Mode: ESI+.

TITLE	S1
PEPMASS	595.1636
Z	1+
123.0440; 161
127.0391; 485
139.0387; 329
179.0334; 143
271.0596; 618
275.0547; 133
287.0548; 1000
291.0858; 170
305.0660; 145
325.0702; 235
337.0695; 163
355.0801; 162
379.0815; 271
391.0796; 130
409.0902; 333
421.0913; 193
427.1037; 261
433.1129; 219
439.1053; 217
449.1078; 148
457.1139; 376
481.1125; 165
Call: Composition C27H31O15+; not identified further. This scan alone may not settle the call. Eluted at 3.6 min.
Assigned peaks: 123.0440 C7H7O2+; 127.0391 C6H7O3+; 139.0387 C7H7O3+; 179.0334 C9H7O4+; 271.0596 C15H11O5+; 275.0547 C14H11O6+; 287.0548 C15H11O6+; 291.0858 C15H15O6+; 305.0660 C15H13O7+; 325.0702 C18H13O6+; 337.0695 C19H13O6+; 355.0801 C19H15O7+; 427.1037 C22H19O9+ loss of C5H12O6; 433.1129 C21H21O10+ loss of C6H10O5; 449.1078 C21H21O11+ loss of C6H10O4; 457.1139 C23H21O10+ loss of C4H10O5; 481.1125 C25H21O10+ loss of C2H10O5

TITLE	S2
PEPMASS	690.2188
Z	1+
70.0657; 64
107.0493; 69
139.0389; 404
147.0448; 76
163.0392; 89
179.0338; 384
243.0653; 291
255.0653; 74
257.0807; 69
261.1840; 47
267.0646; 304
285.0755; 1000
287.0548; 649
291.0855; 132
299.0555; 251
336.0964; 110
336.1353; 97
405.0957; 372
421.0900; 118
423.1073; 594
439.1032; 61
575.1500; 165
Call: Low-mass fragments fit 107.0493 C7H7O+, 70.0657 C4H8N+. Formula candidates: C36H36NO13+ (score 0.45, explains 92%). Eluted at 3.6 min.

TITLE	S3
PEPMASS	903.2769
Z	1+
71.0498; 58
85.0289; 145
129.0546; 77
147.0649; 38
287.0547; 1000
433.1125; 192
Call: [M+H]+ of C39H50O24; a weak lead is CC1OC(OCC2OC(OC3C(Oc4c(-c5ccc(O)cc5)oc5cc(OC6OC(C)C(O)C(O)C6O)cc(O)c5c4=O)OC(CO)C(O)C3O)C(O)C(O)C2O)C(O)C(O)C1O or something close to it. Likely class: Flavonoids. Eluted at 3.6 min.
Candidates for C39H50O24 [M+H]+, with the chance of each: CC1OC(Oc2c(-c3ccc(O)cc3)oc3cc(OC4OC(C)C(O)C(O)C4OC4OC(CO)C(O)C(O)C4OC4OC(CO)C(O)C(O)C4O)cc(O)c3c2=O)C(O)C(O)C1O, p=0.13; CC1OC(OCC2OC(OC3C(Oc4c(-c5ccc(O)cc5)oc5cc(OC6OC(C)C(O)C(O)C6O)cc(O)c5c4=O)OC(CO)C(O)C3O)C(O)C(O)C2O)C(O)C(O)C1O, p=0.08; CC1OC(OC2C(O)C(C)OC(Oc3cc(O)c4c(=O)c(OC5OC(COC6OC(CO)C(O)C(O)C6O)C(O)C(O)C5O)c(-c5ccc(O)cc5)oc4c3)C2O)C(O)C(O)C1O, p=0.07; CC1OC(Oc2cc(O)c3c(=O)c(OC4OC(C)C(OC5OC(CO)C(O)C(O)C5O)C(O)C4O)c(-c4ccc(O)cc4)oc3c2)C(O)C(O)C1OC1OC(CO)C(O)C(O)C1O, p=0.04; none of these, p=0.68
Assigned peaks: 71.0498 C4H7O+; 85.0289 C4H5O2+; 129.0546 C6H9O3+; 287.0547 C15H11O6+; 433.1125 C21H21O10+

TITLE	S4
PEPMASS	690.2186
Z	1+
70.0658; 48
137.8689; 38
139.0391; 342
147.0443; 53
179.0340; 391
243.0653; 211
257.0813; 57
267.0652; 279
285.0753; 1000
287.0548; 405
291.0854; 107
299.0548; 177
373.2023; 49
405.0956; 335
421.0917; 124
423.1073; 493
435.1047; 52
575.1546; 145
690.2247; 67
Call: Formula candidates: C36H36NO13+ (score 0.52, explains 95%). Assuming C36H36NO13+: fragment formulas: 575.1546 C31H27O11+, 423.1073 C23H19O8+, 421.0917 C23H17O8+, 405.0956 C23H17O7+, 373.2023 C22H29O5+, 299.0548 C16H11O6+, 291.0854 C15H15O6+, 287.0548 C15H11O6+, 285.0753 C16H13O5+, 267.0652 C16H11O4+, 257.0813 C15H13O4+, 243.0653 C14H11O4+, 179.0340 C9H7O4+, 147.0443 C9H7O2+, 139.0391 C7H7O3+. Eluted at 3.6 min.

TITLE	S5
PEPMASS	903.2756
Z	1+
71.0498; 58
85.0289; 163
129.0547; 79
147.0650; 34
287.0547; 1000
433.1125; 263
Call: [M+H]+ of C39H50O24; a weak lead is CC1OC(OCC2OC(OC3C(Oc4c(-c5ccc(O)cc5)oc5cc(OC6OC(C)C(O)C(O)C6O)cc(O)c5c4=O)OC(CO)C(O)C3O)C(O)C(O)C2O)C(O)C(O)C1O or something close to it. Likely class: Flavonoids. Eluted at 3.7 min.
Candidates for C39H50O24 [M+H]+, with the chance of each: CC1OC(Oc2c(-c3ccc(O)cc3)oc3cc(OC4OC(C)C(O)C(O)C4OC4OC(CO)C(O)C(O)C4OC4OC(CO)C(O)C(O)C4O)cc(O)c3c2=O)C(O)C(O)C1O, p=0.13; CC1OC(OCC2OC(OC3C(Oc4c(-c5ccc(O)cc5)oc5cc(OC6OC(C)C(O)C(O)C6O)cc(O)c5c4=O)OC(CO)C(O)C3O)C(O)C(O)C2O)C(O)C(O)C1O, p=0.08; CC1OC(OC2C(O)C(C)OC(Oc3cc(O)c4c(=O)c(OC5OC(COC6OC(CO)C(O)C(O)C6O)C(O)C(O)C5O)c(-c5ccc(O)cc5)oc4c3)C2O)C(O)C(O)C1O, p=0.07; CC1OC(Oc2cc(O)c3c(=O)c(OC4OC(C)C(OC5OC(CO)C(O)C(O)C5O)C(O)C4O)c(-c4ccc(O)cc4)oc3c2)C(O)C(O)C1OC1OC(CO)C(O)C(O)C1O, p=0.04; none of these, p=0.68
Assigned peaks: 71.0498 C4H7O+; 85.0289 C4H5O2+; 129.0547 C6H9O3+; 287.0547 C15H11O6+; 433.1125 C21H21O10+

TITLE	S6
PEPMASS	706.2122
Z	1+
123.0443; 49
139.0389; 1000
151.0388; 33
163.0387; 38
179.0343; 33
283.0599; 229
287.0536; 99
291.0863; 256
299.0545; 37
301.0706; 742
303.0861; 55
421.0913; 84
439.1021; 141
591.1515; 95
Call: Ion formula probably C36H36NO14+. Eluted at 3.7 min.
Assigned peaks: 123.0443 C7H7O2+; 139.0389 C7H7O3+; 283.0599 C16H11O5+; 291.0863 C15H15O6+; 301.0706 C16H13O6+; 303.0861 C16H15O6+; 421.0913 C23H17O8+; 439.1021 C23H19O9+; 591.1515 C31H27O12+ loss of C5H9NO2

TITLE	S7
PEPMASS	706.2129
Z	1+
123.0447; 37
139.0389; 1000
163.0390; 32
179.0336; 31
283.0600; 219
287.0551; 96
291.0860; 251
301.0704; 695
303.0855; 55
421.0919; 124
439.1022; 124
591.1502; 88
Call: Ion formula probably C36H36NO14+. Eluted at 3.7 min.
Assigned peaks: 139.0389 C7H7O3+; 283.0600 C16H11O5+; 287.0551 C15H11O6+; 291.0860 C15H15O6+; 301.0704 C16H13O6+; 303.0855 C16H15O6+; 421.0919 C23H17O8+; 439.1022 C23H19O9+; 591.1502 C31H27O12+ loss of C5H9NO2

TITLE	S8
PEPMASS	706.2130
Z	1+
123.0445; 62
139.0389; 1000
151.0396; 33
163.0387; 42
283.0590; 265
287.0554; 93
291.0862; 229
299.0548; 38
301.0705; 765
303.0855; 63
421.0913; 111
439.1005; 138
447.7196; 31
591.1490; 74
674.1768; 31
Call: Ion formula probably C36H36NO14+. Eluted at 3.7 min.
Assigned peaks: 123.0445 C7H7O2+; 139.0389 C7H7O3+; 163.0387 C9H7O3+; 283.0590 C16H11O5+; 287.0554 C15H11O6+; 291.0862 C15H15O6+; 301.0705 C16H13O6+; 303.0855 C16H15O6+; 421.0913 C23H17O8+; 439.1005 C23H19O9+; 591.1490 C31H27O12+ loss of C5H9NO2

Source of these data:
Organism: Robinia viscosa
Acquired on: Orbitrap Fusion
This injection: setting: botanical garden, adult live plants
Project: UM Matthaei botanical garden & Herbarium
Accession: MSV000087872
